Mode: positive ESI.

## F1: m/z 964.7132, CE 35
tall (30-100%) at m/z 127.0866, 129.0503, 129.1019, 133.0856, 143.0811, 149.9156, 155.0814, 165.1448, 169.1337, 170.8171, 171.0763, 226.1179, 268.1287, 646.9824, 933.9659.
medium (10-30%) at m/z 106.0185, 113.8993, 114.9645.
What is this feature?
Small ions: 171.0763 C7H11N2O3+, 169.1337 C9H17N2O+, 155.0814 C7H11N2O2+, 143.0811 C6H11N2O2+, 129.1019 C6H13N2O+, 127.0866 C6H11N2O+. Elutes at 91 s.

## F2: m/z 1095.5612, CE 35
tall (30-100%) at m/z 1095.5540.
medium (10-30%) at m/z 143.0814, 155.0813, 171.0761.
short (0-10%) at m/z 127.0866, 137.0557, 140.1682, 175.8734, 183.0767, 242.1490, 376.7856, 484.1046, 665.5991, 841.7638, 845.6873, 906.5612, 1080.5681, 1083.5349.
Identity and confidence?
Small ions: 171.0761 C7H11N2O3+, 155.0813 C7H11N2O2+, 143.0814 C6H11N2O2+, 127.0866 C6H11N2O+. Elutes at 91 s.

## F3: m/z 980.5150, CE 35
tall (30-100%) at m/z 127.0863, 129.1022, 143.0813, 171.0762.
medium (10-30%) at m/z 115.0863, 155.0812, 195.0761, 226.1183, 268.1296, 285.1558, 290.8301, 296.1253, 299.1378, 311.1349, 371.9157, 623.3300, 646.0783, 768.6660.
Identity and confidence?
Small ions: 171.0762 C7H11N2O3+, 155.0812 C7H11N2O2+, 143.0813 C6H11N2O2+, 129.1022 C6H13N2O+, 127.0863 C6H11N2O+, 115.0863 C5H11N2O+. The spectrum may be mixed. Elutes at 92 s.

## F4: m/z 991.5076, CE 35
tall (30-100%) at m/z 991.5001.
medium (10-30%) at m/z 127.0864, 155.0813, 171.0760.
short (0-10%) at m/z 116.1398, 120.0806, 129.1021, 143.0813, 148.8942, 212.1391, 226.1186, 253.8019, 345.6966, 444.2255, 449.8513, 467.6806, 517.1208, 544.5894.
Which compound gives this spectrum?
Small ions: 171.0760 C7H11N2O3+, 155.0813 C7H11N2O2+, 143.0813 C6H11N2O2+, 129.1021 C6H13N2O+, 127.0864 C6H11N2O+, 120.0806 C8H10N+. Often a marker: 120.0806 (phenylalanine immonium); isomers are possible. Elutes at 92 s.

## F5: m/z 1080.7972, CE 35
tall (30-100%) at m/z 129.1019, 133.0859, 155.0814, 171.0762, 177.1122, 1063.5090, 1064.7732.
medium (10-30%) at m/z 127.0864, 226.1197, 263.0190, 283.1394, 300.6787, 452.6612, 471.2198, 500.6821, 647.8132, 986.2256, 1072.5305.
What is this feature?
Best ion formula, uncertain: C54H114NO19+. The call may need more than this one scan. Some main peaks are unassigned, so the spectrum may be mixed. Elutes at 94 s.

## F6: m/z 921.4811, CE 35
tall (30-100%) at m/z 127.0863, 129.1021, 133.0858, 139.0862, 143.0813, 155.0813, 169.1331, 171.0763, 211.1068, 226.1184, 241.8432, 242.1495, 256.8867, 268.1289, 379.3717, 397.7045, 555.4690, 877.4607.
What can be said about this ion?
Small ions: 171.0763 C7H11N2O3+, 169.1331 C9H17N2O+, 155.0813 C7H11N2O2+, 143.0813 C6H11N2O2+, 139.0862 C7H11N2O+, 129.1021 C6H13N2O+, 127.0863 C6H11N2O+. Elutes at 95 s.

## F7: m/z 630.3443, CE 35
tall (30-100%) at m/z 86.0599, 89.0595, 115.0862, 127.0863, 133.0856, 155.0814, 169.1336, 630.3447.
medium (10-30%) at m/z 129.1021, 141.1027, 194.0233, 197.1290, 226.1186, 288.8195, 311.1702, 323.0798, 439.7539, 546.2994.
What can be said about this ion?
Small ions: 169.1336 C9H17N2O+, 155.0814 C7H11N2O2+, 129.1021 C6H13N2O+, 127.0863 C6H11N2O+, 115.0862 C5H11N2O+, 89.0595 C4H9O2+, 86.0599 C4H8NO+. Often a marker: 89.0595 (polyethylene glycol unit); isomers are possible. The spectrum may be mixed. Elutes at 95 s.

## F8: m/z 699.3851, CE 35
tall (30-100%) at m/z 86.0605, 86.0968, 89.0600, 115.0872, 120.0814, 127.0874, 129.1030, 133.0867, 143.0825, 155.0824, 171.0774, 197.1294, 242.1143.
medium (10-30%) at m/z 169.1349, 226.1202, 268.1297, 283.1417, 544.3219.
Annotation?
Small ions: 89.0600 C4H9O2+, 86.0968 C5H12N+, 86.0605 C4H8NO+. Often a marker: 89.0600 (polyethylene glycol unit), 86.0968 (leucine or isoleucine immonium); isomers are possible. Elutes at 96 s.

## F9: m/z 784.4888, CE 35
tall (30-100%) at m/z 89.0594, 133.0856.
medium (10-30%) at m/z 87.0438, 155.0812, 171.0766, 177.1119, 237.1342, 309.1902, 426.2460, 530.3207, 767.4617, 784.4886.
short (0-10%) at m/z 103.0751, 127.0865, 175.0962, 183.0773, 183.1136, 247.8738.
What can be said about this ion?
C34H74NO18+; most likely C34H70O18 as [M+NH4]+. No structure assigned. Confidence 0.87. Elutes at 97 s.
Possible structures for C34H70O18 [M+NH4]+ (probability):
HO-PEG17-OH, OCCOCCOCCOCCOCCOCCOCCOCCOCCOCCOCCOCCOCCOCCOCCOCCOCCO, p=0.30
something else, p=0.70
Assigned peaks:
87.0438 C4H7O2+
89.0594 C4H9O2+
103.0751 C5H11O2+
175.0962 C8H15O4+
309.1902 C14H29O7+
426.2460 C22H36NO7+
767.4617 C34H71O18+
784.4886 C34H74NO18+ precursor

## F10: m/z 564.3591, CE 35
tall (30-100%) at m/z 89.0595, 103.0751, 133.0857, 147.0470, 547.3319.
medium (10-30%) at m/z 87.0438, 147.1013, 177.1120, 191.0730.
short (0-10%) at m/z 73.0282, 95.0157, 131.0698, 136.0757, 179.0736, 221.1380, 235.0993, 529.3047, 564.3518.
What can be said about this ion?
Tentatively dodecaethylene glycol, OCCOCCOCCOCCOCCOCCOCCOCCOCCOCCOCCOCCO (C24H50O13, [M+NH4]+). Confidence 0.53. Elutes at 101 s.
Possible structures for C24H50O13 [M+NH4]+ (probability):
dodecaethylene glycol, OCCOCCOCCOCCOCCOCCOCCOCCOCCOCCOCCOCCO, p=0.53
something else, p=0.47
Assigned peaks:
73.0282 C3H5O2+
87.0438 C4H7O2+
89.0595 C4H9O2+
103.0751 C5H11O2+
131.0698 C6H11O3+
147.1013 C7H15O3+
191.0730 C14H9N+•
221.1380 C10H21O5+
547.3319 C24H51O13+
564.3518 C24H54NO13+ precursor

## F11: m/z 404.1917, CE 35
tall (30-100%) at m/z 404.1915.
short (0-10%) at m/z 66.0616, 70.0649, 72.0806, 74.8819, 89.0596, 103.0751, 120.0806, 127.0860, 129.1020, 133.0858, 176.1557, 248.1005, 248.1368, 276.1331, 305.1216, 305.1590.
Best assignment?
Small ions: 129.1020 C6H13N2O+, 127.0860 C6H11N2O+, 120.0806 C8H10N+, 103.0751 C5H11O2+, 89.0596 C4H9O2+, 72.0806 C4H10N+, 70.0649 C4H8N+. Often a marker: 120.0806 (phenylalanine immonium), 89.0596 (polyethylene glycol unit), 70.0649 (proline immonium); isomers are possible. Elutes at 101 s.

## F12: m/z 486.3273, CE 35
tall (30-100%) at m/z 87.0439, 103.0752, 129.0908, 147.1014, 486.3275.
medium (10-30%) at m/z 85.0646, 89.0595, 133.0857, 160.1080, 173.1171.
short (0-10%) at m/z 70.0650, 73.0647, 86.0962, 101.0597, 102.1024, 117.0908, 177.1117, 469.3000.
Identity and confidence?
Tentatively C=CCOCCOCCOCCOCCOCCOCCOCCOCCOCCOC (C22H44O10, [M+NH4]+). Likely class: Organooxygen compounds. Confidence 0.60. Elutes at 103 s.
Possible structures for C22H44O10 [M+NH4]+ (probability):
C=CCOCCOCCOCCOCCOCCOCCOCCOCCOCCOC, p=0.60
something else, p=0.40
Assigned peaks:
85.0646 C5H9O+
87.0439 C4H7O2+
89.0595 C4H9O2+
101.0597 C5H9O2+
103.0752 C5H11O2+
117.0908 C6H13O2+
129.0908 C7H13O2+
147.1014 C7H15O3+
173.1171 C9H17O3+
469.3000 C22H45O10+
486.3275 C22H48NO10+ precursor

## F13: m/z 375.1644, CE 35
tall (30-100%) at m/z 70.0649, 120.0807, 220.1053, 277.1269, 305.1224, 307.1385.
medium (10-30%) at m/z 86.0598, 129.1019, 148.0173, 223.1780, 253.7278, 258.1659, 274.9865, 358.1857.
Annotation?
Small ions: 129.1019 C6H13N2O+, 120.0807 C8H10N+, 86.0598 C4H8NO+, 70.0649 C4H8N+. Often a marker: 120.0807 (phenylalanine immonium), 70.0649 (proline immonium); isomers are possible. The spectrum may be mixed. Elutes at 105 s.

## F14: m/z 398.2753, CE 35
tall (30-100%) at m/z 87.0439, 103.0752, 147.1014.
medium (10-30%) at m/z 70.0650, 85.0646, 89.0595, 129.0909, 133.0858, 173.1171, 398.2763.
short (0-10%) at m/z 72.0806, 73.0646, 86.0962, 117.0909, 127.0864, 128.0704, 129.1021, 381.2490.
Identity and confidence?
Tentatively C=CCOCCOCCOCCOCCOCCOCCOCCOC (C18H36O8, [M+NH4]+). Likely class: Organooxygen compounds. Confidence 0.67. Elutes at 105 s.
Possible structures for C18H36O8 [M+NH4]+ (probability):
C=CCOCCOCCOCCOCCOCCOCCOCCOC, p=0.67
something else, p=0.33
Assigned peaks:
73.0646 C4H9O+
85.0646 C5H9O+
87.0439 C4H7O2+
89.0595 C4H9O2+
103.0752 C5H11O2+
117.0909 C6H13O2+
129.0909 C7H13O2+
147.1014 C7H15O3+
173.1171 C9H17O3+
398.2763 C18H40NO8+ precursor

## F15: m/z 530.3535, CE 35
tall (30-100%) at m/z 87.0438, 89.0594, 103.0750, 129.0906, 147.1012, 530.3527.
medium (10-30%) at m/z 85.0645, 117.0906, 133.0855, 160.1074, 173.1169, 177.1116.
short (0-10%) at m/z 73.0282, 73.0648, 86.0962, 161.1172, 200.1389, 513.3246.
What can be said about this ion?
Tentatively C=CCOCCOCCOCCOCCOCCOCCOCCOCCOCCOCCOC (C24H48O11, [M+NH4]+). Confidence 0.51. Elutes at 105 s.
Possible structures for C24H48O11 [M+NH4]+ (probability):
C=CCOCCOCCOCCOCCOCCOCCOCCOCCOCCOCCOC, p=0.51
C=COCCCOCCOCCOCCOCCOCCOCCOCCOCCOCCOC, p=0.03
something else, p=0.46
Assigned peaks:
73.0648 C4H9O+
85.0645 C5H9O+
87.0438 C4H7O2+
89.0594 C4H9O2+
103.0750 C5H11O2+
117.0906 C6H13O2+
129.0906 C7H13O2+
147.1012 C7H15O3+
161.1172 C8H17O3+
173.1169 C9H17O3+
513.3246 C24H49O11+
530.3527 C24H52NO11+ precursor

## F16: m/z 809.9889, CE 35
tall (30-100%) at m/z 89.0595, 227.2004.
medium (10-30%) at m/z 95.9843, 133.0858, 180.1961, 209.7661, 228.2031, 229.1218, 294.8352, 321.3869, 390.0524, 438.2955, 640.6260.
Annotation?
Small ions: 89.0595 C4H9O2+. Often a marker: 89.0595 (polyethylene glycol unit); isomers are possible. Elutes at 108 s.

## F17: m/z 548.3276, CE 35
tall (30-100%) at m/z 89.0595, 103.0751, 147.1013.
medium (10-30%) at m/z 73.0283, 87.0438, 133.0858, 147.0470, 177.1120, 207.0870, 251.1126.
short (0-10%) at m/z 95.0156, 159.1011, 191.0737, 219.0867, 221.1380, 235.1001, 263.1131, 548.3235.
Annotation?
Best ion formula, uncertain: C23H50NO13+. The call may need more than this one scan. Confidence 0.67. The spectrum may be mixed. Elutes at 109 s.
Possible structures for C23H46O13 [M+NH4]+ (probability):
O=COCCOCCOCCOCCOCCOCCOCCOCCOCCOCCOCCO (in silico), p=0.12
something else, p=0.88
Assigned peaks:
73.0283 C3H5O2+
87.0438 C4H7O2+
89.0595 C4H9O2+
103.0751 C5H11O2+
147.1013 C7H15O3+
159.1011 C8H15O3+
219.0867 C9H15O6+
221.1380 C10H21O5+
251.1126 C10H19O7+
548.3235 C23H50NO13+ precursor

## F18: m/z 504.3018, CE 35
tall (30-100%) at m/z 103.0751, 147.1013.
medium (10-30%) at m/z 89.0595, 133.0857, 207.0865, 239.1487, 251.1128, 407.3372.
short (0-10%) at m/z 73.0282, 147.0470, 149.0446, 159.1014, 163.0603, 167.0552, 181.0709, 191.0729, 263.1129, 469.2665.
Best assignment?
Small ions: 159.1014 C8H15O3+, 147.1013 C7H15O3+, 103.0751 C5H11O2+, 89.0595 C4H9O2+, 73.0282 C3H5O2+. Often a marker: 89.0595 (polyethylene glycol unit); isomers are possible. Elutes at 113 s.

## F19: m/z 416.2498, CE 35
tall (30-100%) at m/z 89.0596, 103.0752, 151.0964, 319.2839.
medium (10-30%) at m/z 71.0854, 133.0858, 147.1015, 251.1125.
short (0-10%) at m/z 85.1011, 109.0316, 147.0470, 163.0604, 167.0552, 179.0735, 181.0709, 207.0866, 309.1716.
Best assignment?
Small ions: 151.0964 C6H15O4+, 147.1015 C7H15O3+, 103.0752 C5H11O2+, 89.0596 C4H9O2+, 85.1011 C6H13+, 71.0854 C5H11+. Often a marker: 89.0596 (polyethylene glycol unit); isomers are possible. Elutes at 115 s.

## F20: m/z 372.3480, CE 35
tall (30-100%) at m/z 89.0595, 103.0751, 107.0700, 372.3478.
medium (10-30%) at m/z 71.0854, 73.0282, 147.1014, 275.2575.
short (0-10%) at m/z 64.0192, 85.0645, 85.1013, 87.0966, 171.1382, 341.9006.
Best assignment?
Candidate ion formulas, none certain: C22H46NO3+, score 0.57. If right, neutral C22H45NO3, [M+H]+. Assuming C22H46NO3+: assigned ions: 275.2575 C16H35O3+, 171.1382 C10H19O2+, 147.1014 C7H15O3+, 107.0700 C4H11O3+, 103.0751 C5H11O2+, 85.1013 C6H13+, 85.0645 C5H9O+, 73.0282 C3H5O2+, 71.0854 C5H11+. Elutes at 116 s.

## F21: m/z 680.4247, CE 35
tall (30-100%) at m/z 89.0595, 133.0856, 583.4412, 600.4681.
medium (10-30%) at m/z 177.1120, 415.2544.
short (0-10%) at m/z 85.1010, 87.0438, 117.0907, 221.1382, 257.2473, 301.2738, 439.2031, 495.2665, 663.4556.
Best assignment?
The ion is C30H66NO13S+. Confidence 0.95. Elutes at 116 s.
Assigned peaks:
85.1010 C6H13+
87.0438 C4H7O2+
89.0595 C4H9O2+
117.0907 C6H13O2+
221.1382 C10H21O5+
257.2473 C16H33O2+
301.2738 C18H37O3+
415.2544 C18H39O10+
583.4412 C30H63O10+

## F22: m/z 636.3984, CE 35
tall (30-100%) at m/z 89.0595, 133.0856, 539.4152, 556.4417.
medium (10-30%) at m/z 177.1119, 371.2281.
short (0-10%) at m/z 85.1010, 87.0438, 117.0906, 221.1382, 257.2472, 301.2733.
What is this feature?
Likely CCCCCCCCCCCCOCCOCCOCCOCCOCCOCCOCCOCCOS(=O)(=O)O or a close isomer (C28H58O12S, [M+NH4]+). Confidence 0.71. Elutes at 116 s.
Possible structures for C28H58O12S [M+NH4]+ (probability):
CCCCCCCCCCCCOCCOCCOCCOCCOCCOCCOCCOCCOS(=O)(=O)O, p=0.71
something else, p=0.29
Assigned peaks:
85.1010 C6H13+
87.0438 C4H7O2+
89.0595 C4H9O2+
221.1382 C10H21O5+
257.2472 C16H33O2+
301.2733 C18H37O3+
371.2281 C16H35O9+
539.4152 C28H59O9+

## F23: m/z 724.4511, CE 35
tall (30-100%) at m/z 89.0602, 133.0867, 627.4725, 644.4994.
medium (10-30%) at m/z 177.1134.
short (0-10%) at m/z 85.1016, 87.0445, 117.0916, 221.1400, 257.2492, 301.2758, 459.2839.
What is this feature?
Small ions: 89.0602 C4H9O2+, 87.0445 C4H7O2+, 85.1016 C6H13+. Often a marker: 89.0602 (polyethylene glycol unit); isomers are possible. Elutes at 116 s.

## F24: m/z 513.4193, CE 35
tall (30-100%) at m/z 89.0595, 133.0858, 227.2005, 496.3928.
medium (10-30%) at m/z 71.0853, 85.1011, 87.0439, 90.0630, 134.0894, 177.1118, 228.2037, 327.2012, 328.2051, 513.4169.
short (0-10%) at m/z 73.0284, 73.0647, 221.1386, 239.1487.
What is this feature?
Tentatively Dodecylheptaglycol, CCCCCCCCCCCCOCCOCCOCCOCCOCCOCCOCCO or a related isomer (C26H54O8, [M+NH4]+). What was isolated is the M+1 isotope of that ion. Confidence 0.58. Elutes at 116 s.

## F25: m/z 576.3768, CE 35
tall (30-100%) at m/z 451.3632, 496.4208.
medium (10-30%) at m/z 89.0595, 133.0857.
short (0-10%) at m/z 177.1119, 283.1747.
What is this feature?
Neutral losses: SO3 to 496.4208. Small ions: 89.0595 C4H9O2+. Often a marker: 89.0595 (polyethylene glycol unit); isomers are possible. Elutes at 117 s.

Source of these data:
Species: Homo sapiens
MS platform: Obitrap ID-X Tribrid
Study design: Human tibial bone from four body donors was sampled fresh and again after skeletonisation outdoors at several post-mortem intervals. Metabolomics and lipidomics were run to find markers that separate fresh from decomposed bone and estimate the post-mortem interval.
Sample: method: reversed-phase C18, positive ESI, lipidomics; material: tibial bone; decomposition stage: Fresh; time: 2-10 days (fresh, pre-placement); clinical group: deceased body donor
Project: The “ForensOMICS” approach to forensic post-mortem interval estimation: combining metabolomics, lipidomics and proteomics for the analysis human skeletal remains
